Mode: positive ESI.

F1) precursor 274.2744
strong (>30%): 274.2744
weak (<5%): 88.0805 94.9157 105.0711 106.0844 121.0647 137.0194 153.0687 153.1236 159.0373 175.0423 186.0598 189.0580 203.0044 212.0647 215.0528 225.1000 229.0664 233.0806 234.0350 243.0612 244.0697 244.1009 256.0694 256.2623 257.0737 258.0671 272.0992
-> Best ion formula, uncertain: C16H36NO2+. Retention 5.2 min.

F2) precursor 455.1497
strong (>30%): 175.0389 [C10H7O3+] 455.1495 [C28H23O6+ (precursor)]
medium (5-30%): 95.0848 [C7H11+] 128.0613 [C10H8+•] 145.0640 [C10H9O+] 179.0810 189.0560 197.1039 201.0543 [C12H9O3+] 203.0699 [C12H11O3+] 213.0566 215.0725 227.0699 [C14H11O3+] 229.0870 230.0854 253.0982 267.1001 [C17H15O3+] 281.1177 [C18H17O3+] 283.1348 293.1206 373.0806 401.1015 [C24H17O6+ (C4H6 lost)] 413.1019 [C25H17O6+ (C3H6 lost)] 427.1275 453.1669 453.2090
weak (<5%): 231.0987 248.1161
-> Best ion formula, uncertain: C28H23O6+. Another ion of the same compound would help confirm this. Retention 5.2 min.

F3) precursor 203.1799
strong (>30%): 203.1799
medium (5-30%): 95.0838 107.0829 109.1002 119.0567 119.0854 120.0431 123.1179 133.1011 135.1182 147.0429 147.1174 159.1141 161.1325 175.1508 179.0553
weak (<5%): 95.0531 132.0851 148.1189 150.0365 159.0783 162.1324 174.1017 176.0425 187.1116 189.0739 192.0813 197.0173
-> Ion formula C15H23+; adduct and structure open. Retention 5.2 min.

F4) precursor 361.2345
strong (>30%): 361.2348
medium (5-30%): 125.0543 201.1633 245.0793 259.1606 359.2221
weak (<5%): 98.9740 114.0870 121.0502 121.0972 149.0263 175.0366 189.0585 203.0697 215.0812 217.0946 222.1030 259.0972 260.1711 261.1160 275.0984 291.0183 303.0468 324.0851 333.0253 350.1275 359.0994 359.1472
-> Best ion formula, uncertain: C20H34NaO4+. Retention 5.2 min.

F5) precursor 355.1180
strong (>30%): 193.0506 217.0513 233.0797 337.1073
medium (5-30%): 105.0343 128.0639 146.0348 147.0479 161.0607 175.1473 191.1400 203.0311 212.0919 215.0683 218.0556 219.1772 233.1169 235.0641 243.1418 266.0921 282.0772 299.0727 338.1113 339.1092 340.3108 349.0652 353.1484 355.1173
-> Ion formula C20H19O6+; adduct and structure open. This scan alone may not settle the call. Retention 5.3 min.

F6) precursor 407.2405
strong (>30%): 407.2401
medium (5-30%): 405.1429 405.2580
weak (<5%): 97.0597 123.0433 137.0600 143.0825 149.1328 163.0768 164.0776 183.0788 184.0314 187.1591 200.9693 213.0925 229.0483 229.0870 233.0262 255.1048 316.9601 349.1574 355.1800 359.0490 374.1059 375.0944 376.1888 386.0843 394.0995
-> Small ions: 149.1328 C11H17+, 137.0600 C8H9O2+. No formula scored well. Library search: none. Retention 5.2 min.

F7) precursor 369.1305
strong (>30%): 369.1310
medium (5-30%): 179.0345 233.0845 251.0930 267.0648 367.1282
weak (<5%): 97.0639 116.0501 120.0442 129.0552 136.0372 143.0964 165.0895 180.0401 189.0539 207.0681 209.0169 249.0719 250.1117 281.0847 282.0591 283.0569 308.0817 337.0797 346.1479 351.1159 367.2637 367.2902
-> Best ion formula, uncertain: C19H22NaO6+. This scan alone may not settle the call. Retention 5.2 min.

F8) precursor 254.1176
strong (>30%): 105.0327 [C7H5O+] 254.1170 [C16H16NO2+ (precursor)]
medium (5-30%): 106.0360
weak (<5%): 77.0383 [C6H5+] 78.0445 95.0490 99.0373 131.0838 133.0934 135.1171 177.1651 189.0632 192.1505 211.1216 229.0835 235.1659 241.0578 245.0714
-> Ion formula C16H16NO2+; adduct and structure open. This scan alone may not settle the call. Retention 5.2 min.

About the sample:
Source: Citrus sinensis
MS platform: maXis 4G
Preparation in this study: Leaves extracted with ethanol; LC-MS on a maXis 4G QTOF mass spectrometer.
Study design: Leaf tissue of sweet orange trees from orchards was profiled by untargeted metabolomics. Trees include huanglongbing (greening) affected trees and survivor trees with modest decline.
Material: leaf
Extract: ethanol
Method: maXis 4G LC-MS
Project: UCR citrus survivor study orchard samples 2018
